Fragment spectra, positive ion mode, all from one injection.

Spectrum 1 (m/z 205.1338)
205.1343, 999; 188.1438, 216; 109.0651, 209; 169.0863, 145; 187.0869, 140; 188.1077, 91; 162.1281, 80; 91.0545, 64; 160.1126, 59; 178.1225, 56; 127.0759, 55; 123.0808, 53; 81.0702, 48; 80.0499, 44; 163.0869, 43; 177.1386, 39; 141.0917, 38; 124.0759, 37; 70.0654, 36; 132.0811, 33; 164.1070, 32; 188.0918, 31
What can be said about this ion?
Composition C12H17N2O+; not identified further. Confidence 0.93. Observed at 3.2 min.
Annotated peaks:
- 70.0654 C4H8N+
- 80.0499 C5H6N+
- 81.0702 C6H9+
- 91.0545 C7H7+
- 109.0651 C7H9O+
- 123.0808 C8H11O+
- 124.0759 C7H10NO+
- 132.0811 C9H10N+
- 160.1126 C11H14N+
- 162.1281 C11H16N+
- 163.0869 C9H11N2O+
- 164.1070 C10H14NO+
- 177.1386 C11H17N2+
- 178.1225 C11H16NO+
- 188.1077 C12H14NO+
- 205.1343 C12H17N2O+ (precursor)

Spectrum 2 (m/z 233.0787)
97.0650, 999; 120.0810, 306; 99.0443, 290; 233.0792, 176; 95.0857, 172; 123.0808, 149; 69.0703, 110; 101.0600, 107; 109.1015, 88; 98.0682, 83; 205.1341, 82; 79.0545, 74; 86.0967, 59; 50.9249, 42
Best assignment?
Fragments with one fitting formula: 123.0808 C8H11O+, 109.1015 C8H13+, 101.0600 C5H9O2+, 99.0443 C5H7O2+, 97.0650 C6H9O+, 95.0857 C7H11+, 86.0967 C5H12N+, 79.0545 C6H7+, 69.0703 C5H9+. Tentative formulas, best first: C9H17N2OS2+ (score 0.11, explains 68%). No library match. Observed at 3.2 min.

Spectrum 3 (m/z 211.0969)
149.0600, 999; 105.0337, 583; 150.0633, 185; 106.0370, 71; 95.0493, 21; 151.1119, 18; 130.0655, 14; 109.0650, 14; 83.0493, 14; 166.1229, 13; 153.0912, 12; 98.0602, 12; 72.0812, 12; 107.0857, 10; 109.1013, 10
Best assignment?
Likely 2-(2-Hydroxyethoxy)ethyl benzoate, O=C(OCCOCCO)c1ccccc1 (C11H14O4, [M+H]+). Likely class: Benzene and substituted derivatives. Confidence 0.76. Observed at 3.2 min.
Candidates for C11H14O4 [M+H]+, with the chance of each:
- 0.76 2-(2-Hydroxyethoxy)ethyl benzoate, O=C(OCCOCCO)c1ccccc1
- 0.24 other
Annotated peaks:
- 105.0337 C7H5O+ benzoyl
- 149.0600 C9H9O2+ (*CCOC(=O)c1ccccc1)

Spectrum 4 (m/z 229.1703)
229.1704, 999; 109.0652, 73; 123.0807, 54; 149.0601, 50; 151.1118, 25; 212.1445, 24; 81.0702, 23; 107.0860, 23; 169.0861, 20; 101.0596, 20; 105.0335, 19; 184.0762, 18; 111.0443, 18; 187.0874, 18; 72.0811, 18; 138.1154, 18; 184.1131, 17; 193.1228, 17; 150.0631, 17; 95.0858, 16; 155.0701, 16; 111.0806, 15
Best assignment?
Mass differences fit NH3 to 212.1445, C2H7N to 184.1131. Fragments with one fitting formula: 107.0860 C8H11+, 95.0858 C7H11+, 81.0702 C6H9+, 72.0811 C4H10N+. Formula: undetermined. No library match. Observed at 3.3 min.

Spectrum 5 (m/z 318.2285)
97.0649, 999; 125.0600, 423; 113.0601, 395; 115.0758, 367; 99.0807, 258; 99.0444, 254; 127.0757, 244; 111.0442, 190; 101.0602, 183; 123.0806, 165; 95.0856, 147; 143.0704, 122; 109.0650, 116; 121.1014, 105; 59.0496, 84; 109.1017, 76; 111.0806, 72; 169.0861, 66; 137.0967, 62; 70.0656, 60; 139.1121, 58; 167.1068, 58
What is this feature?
Likely formula C16H28O5 ([M+NH4]+, ion C16H32NO5+). Confidence 0.88. Observed at 3.3 min.
Annotated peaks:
- 59.0496 C3H7O+
- 95.0856 C7H11+
- 97.0649 C6H9O+
- 99.0444 C5H7O2+
- 99.0807 C6H11O+
- 101.0602 C5H9O2+
- 109.0650 C7H9O+
- 109.1017 C8H13+
- 111.0442 C6H7O2+
- 111.0806 C7H11O+
- 113.0601 C6H9O2+
- 115.0758 C6H11O2+
- 121.1014 C9H13+
- 123.0806 C8H11O+
- 125.0600 C7H9O2+
- 127.0757 C7H11O2+
- 137.0967 C9H13O+
- 139.1121 C9H15O+
- 143.0704 C7H11O3+
- 167.1068 C10H15O2+
- 169.0861 C9H13O3+

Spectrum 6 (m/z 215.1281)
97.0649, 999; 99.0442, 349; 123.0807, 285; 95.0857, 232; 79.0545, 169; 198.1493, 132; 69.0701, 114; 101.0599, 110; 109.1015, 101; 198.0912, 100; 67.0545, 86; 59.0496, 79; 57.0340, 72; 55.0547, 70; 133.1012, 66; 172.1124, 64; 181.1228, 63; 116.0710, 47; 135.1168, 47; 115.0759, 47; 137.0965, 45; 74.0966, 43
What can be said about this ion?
Mass differences fit C6H10O4 to 69.0701. Tentative formulas, best first: C11H19O4+ (score 0.81, explains 84%). Assuming C11H19O4+: assigned ions: 137.0965 C9H13O+, 135.1168 C10H15+, 133.1012 C10H13+, 123.0807 C8H11O+, 115.0759 C6H11O2+, 109.1015 C8H13+, 101.0599 C5H9O2+, 99.0442 C5H7O2+, 97.0649 C6H9O+, 95.0857 C7H11+, 79.0545 C6H7+, 69.0701 C5H9+, 67.0545 C5H7+, 59.0496 C3H7O+, 57.0340 C3H5O+, 55.0547 C4H7+. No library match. Observed at 3.3 min.

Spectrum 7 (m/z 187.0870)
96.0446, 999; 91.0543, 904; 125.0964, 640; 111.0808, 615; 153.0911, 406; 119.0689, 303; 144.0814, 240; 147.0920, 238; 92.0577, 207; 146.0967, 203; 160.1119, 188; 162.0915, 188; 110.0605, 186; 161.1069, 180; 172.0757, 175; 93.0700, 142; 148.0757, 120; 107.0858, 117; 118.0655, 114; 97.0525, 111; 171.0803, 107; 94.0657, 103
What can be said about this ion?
Ion formula probably C11H11N2O+. A better scan would help confirm this. Observed at 3.3 min.

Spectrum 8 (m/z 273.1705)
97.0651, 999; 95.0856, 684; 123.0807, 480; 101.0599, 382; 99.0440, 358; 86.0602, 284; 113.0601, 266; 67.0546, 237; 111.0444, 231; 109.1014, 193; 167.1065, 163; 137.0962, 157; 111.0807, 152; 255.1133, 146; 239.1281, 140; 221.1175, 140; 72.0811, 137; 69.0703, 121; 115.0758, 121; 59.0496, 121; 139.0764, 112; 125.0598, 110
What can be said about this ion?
Fragments with one fitting formula: 137.0962 C9H13O+, 125.0598 C7H9O2+, 123.0807 C8H11O+, 115.0758 C6H11O2+, 113.0601 C6H9O2+, 111.0807 C7H11O+, 111.0444 C6H7O2+, 109.1014 C8H13+, 101.0599 C5H9O2+, 99.0440 C5H7O2+, 97.0651 C6H9O+, 95.0856 C7H11+, 86.0602 C4H8NO+, 72.0811 C4H10N+, 69.0703 C5H9+, 67.0546 C5H7+, 59.0496 C3H7O+. Formula: undetermined. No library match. Observed at 3.3 min.

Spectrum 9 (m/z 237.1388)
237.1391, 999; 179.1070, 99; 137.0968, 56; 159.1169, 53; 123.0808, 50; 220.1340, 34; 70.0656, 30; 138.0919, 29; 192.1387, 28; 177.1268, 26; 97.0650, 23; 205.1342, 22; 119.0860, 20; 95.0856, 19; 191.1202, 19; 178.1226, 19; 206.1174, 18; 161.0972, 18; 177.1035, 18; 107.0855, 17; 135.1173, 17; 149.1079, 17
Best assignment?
Fragments with one fitting formula: 159.1169 C12H15+, 107.0855 C8H11+, 95.0856 C7H11+, 70.0656 C4H8N+. Formula: undetermined. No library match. Observed at 3.3 min.

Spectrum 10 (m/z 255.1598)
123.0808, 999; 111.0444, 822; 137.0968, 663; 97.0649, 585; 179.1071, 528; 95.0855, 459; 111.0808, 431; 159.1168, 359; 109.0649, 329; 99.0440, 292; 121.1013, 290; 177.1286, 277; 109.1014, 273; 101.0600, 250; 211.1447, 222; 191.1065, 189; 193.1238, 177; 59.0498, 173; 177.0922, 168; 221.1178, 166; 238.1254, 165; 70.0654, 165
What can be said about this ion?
Mass differences fit C6H10O4 to 109.1014. Fragments with one fitting formula: 137.0968 C9H13O+, 123.0808 C8H11O+, 121.1013 C9H13+, 111.0808 C7H11O+, 111.0444 C6H7O2+, 109.1014 C8H13+, 109.0649 C7H9O+, 101.0600 C5H9O2+, 99.0440 C5H7O2+, 97.0649 C6H9O+, 95.0855 C7H11+, 70.0654 C4H8N+, 59.0498 C3H7O+. Formula: undetermined. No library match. Observed at 3.3 min.

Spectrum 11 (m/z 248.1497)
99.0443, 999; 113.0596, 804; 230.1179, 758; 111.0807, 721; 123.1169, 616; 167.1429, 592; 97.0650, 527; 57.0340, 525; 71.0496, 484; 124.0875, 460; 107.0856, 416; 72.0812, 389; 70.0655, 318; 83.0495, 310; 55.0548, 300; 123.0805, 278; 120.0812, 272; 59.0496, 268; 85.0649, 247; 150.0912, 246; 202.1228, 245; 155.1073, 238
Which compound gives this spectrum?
Ion formula probably C11H22NO5+. A better scan would help confirm this. Confidence 0.77. Observed at 3.3 min.
Annotated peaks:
- 55.0548 C4H7+
- 57.0340 C3H5O+
- 59.0496 C3H7O+
- 70.0655 C4H8N+
- 71.0496 C4H7O+
- 72.0812 C4H10N+
- 83.0495 C5H7O+
- 85.0649 C5H9O+
- 97.0650 C6H9O+
- 99.0443 C5H7O2+
- 107.0856 C8H11+
- 111.0807 C7H11O+
- 113.0596 C6H9O2+
- 120.0812 C8H10N+
- 123.0805 C8H11O+
- 123.1169 C9H15+
- 150.0912 C9H12NO+
- 155.1073 C9H15O2+

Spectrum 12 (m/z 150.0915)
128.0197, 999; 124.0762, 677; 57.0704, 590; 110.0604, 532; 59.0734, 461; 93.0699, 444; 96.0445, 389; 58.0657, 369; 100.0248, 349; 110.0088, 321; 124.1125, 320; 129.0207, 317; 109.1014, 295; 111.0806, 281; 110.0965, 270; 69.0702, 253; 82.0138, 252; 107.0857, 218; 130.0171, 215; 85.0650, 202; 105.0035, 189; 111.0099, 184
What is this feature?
Composition C9H12NO+; not identified further. Confidence 0.93. Observed at 3.4 min.
Annotated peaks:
- 57.0704 C4H9+
- 58.0657 C3H8N+
- 69.0702 C5H9+
- 85.0650 C5H9O+
- 93.0699 C7H9+
- 96.0445 C5H6NO+
- 107.0857 C8H11+
- 110.0604 C6H8NO+
- 111.0806 C7H11O+
- 124.0762 C7H10NO+

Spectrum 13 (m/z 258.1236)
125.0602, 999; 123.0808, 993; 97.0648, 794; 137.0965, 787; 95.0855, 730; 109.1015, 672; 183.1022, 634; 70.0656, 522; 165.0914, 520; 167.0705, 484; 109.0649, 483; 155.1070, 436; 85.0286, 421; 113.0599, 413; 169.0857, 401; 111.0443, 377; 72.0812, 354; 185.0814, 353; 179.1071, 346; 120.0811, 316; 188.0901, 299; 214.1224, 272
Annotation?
Composition C14H16N3O2+; not identified further. A better scan would help confirm this. Confidence 0.92. Observed at 3.4 min.
Annotated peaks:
- 70.0656 C4H8N+
- 72.0812 C4H10N+
- 85.0286 C4H5O2+
- 95.0855 C7H11+
- 97.0648 C6H9O+
- 109.0649 C7H9O+
- 109.1015 C8H13+
- 111.0443 C6H7O2+
- 113.0599 C6H9O2+
- 120.0811 C8H10N+
- 123.0808 C8H11O+
- 125.0602 C7H9O2+
- 137.0965 C9H13O+
- 165.0914 C10H13O2+
- 169.0857 C7H11N3O2+•

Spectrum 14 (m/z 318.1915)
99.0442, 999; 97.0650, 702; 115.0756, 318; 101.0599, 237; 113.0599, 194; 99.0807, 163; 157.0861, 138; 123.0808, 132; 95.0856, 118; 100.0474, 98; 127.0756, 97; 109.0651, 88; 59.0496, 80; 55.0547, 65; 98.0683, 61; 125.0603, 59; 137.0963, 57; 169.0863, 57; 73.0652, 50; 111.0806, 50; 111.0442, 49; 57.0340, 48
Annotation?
Likely formula C15H24O6 ([M+NH4]+, ion C15H28NO6+). Confidence 0.88. Observed at 3.4 min.
Candidates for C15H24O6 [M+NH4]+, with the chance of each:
- 0.11 CC=COC1C(C2COC(C)(C)O2)OC2OC(C)(C)OC21
- 0.89 other
Annotated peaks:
- 55.0547 C4H7+
- 57.0340 C3H5O+
- 59.0496 C3H7O+
- 73.0652 C4H9O+
- 95.0856 C7H11+
- 97.0650 C6H9O+
- 99.0442 C5H7O2+
- 99.0807 C6H11O+
- 101.0599 C5H9O2+
- 109.0651 C7H9O+
- 111.0442 C6H7O2+
- 111.0806 C7H11O+
- 113.0599 C6H9O2+
- 115.0756 C6H11O2+
- 123.0808 C8H11O+
- 125.0603 C7H9O2+
- 127.0756 C7H11O2+
- 137.0963 C9H13O+
- 157.0861 C8H13O3+
- 169.0863 C9H13O3+

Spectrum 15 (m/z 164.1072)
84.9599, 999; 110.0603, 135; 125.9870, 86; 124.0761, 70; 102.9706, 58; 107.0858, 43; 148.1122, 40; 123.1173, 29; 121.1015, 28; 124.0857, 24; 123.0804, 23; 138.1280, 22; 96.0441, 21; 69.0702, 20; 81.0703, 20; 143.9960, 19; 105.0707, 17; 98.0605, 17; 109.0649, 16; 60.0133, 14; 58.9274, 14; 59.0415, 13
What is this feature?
Composition C10H14NO+; not identified further. A better scan would help confirm this. Much of the strong signal is not assigned to this ion. Observed at 3.4 min.

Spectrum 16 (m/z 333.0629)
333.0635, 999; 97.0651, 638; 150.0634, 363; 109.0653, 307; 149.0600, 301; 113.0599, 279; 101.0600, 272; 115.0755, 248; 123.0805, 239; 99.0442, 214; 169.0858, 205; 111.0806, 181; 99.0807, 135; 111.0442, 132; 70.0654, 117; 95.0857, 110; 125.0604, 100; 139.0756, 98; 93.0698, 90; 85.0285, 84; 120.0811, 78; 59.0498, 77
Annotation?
[M+Na]+ of C12H14N4O4S; best candidate, uncertain: Sulfadimethoxine, COc1cc(NS(=O)(=O)c2ccc(N)cc2)nc(OC)n1. This ion alone may not settle the call. Confidence 0.51. Observed at 3.4 min.
Annotated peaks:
- 59.0498 C3H7O+
- 70.0654 C4H8N+
- 85.0285 C4H5O2+
- 93.0698 C7H9+
- 95.0857 C7H11+
- 97.0651 C6H9O+
- 99.0442 C5H7O2+
- 99.0807 C6H11O+
- 101.0600 C5H9O2+
- 109.0653 C7H9O+
- 111.0442 C6H7O2+
- 111.0806 C7H11O+
- 113.0599 C6H9O2+
- 115.0755 C6H11O2+
- 120.0811 C8H10N+
- 123.0805 C8H11O+
- 125.0604 C7H9O2+
- 139.0756 C8H11O2+
- 149.0600 C9H9O2+
- 150.0634 C5H9N3NaO+
- 169.0858 C9H13O3+
- 333.0635 C12H14N4NaO4S+ (precursor)

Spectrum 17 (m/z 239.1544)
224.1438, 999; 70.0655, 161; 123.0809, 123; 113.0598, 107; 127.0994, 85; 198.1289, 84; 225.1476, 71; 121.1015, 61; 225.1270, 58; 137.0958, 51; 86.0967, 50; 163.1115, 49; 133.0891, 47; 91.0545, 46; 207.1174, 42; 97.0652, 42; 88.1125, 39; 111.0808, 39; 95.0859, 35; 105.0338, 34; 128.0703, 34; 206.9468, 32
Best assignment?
Tentative formulas, best first: C16H19N2+ (score 0.51, explains 56%). The first would be C16H18N2 as [M+H]+. Assuming C16H19N2+: assigned ions: 198.1289 C14H16N+, 121.1015 C9H13+, 91.0545 C7H7+, 86.0967 C5H12N+, 70.0655 C4H8N+. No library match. Observed at 3.5 min.

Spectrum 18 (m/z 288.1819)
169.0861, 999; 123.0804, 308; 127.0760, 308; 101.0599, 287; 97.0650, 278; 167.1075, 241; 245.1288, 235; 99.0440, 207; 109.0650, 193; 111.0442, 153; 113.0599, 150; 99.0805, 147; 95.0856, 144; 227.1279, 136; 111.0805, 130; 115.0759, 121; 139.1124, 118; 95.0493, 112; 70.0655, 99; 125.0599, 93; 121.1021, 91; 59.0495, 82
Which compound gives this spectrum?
Likely formula C14H22O5 ([M+NH4]+, ion C14H26NO5+). Confidence 0.76. Observed at 3.5 min.
Annotated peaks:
- 59.0495 C3H7O+
- 95.0493 C6H7O+
- 95.0856 C7H11+
- 97.0650 C6H9O+
- 99.0440 C5H7O2+
- 99.0805 C6H11O+
- 101.0599 C5H9O2+
- 109.0650 C7H9O+
- 111.0442 C6H7O2+
- 111.0805 C7H11O+
- 113.0599 C6H9O2+
- 115.0759 C6H11O2+
- 121.1021 C9H13+
- 123.0804 C8H11O+
- 125.0599 C7H9O2+
- 127.0760 C7H11O2+
- 139.1124 C9H15O+
- 167.1075 C10H15O2+
- 169.0861 C9H13O3+
- 227.1279 C12H19O4+

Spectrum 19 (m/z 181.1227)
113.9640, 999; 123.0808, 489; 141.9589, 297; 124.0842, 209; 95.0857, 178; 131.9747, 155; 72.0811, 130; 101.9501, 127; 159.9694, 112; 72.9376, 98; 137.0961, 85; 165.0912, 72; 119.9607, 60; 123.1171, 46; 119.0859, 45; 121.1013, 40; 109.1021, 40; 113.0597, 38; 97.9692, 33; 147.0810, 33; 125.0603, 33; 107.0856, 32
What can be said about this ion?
Composition C11H17O2+; not identified further. A better scan would help confirm this. Much of the strong signal is not assigned to this ion. Observed at 3.5 min.

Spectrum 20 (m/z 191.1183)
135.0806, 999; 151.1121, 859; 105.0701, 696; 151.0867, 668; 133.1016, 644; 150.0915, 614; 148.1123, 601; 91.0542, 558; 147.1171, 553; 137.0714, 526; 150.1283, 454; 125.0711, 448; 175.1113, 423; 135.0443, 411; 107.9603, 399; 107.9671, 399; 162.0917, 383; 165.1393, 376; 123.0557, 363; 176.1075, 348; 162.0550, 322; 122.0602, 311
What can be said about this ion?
Ion formula probably C11H15N2O+. Confidence 0.54. Observed at 3.6 min.
Annotated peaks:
- 91.0542 C7H7+
- 105.0701 C8H9+
- 122.0602 C7H8NO+
- 123.0557 C6H7N2O+
- 125.0711 C6H9N2O+
- 133.1016 C10H13+
- 135.0806 C9H11O+
- 137.0714 C7H9N2O+
- 148.1123 C10H14N+
- 150.0915 C9H12NO+
- 151.0867 C8H11N2O+
- 151.1121 C10H15O+
- 162.0917 C10H12NO+

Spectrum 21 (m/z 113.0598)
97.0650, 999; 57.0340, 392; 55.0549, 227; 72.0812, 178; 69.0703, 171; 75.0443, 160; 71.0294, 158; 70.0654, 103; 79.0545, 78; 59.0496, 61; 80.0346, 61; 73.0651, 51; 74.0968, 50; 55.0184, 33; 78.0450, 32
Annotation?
Mass differences fit CO2 to 69.0703. Fragments with one fitting formula: 97.0650 C6H9O+, 79.0545 C6H7+, 73.0651 C4H9O+, 69.0703 C5H9+, 59.0496 C3H7O+, 57.0340 C3H5O+, 55.0549 C4H7+. Formula: undetermined. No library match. Observed at 3.6 min.

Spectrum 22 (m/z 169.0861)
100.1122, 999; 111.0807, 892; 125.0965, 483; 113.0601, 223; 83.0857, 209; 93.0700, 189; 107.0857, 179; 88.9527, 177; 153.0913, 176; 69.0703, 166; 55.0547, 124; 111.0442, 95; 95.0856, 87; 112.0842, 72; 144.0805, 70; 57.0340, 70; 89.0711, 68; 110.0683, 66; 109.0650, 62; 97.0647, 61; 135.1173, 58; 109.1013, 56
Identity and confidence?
Composition C9H13O3+; not identified further. Confidence 1.00. Observed at 3.6 min.
Annotated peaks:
- 55.0547 C4H7+
- 57.0340 C3H5O+
- 69.0703 C5H9+
- 83.0857 C6H11+
- 93.0700 C7H9+
- 95.0856 C7H11+
- 97.0647 C6H9O+
- 107.0857 C8H11+
- 109.0650 C7H9O+
- 111.0442 C6H7O2+
- 111.0807 C7H11O+
- 113.0601 C6H9O2+
- 125.0965 C8H13O+

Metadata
Species: Homo sapiens
Instrument: Q Exactive
Study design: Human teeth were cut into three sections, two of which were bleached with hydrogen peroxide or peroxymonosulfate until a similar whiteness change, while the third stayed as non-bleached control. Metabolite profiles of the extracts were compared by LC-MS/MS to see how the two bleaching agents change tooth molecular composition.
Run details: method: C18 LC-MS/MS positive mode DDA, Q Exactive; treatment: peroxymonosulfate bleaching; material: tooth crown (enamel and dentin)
Data set: phase 3 300 human teeth samples
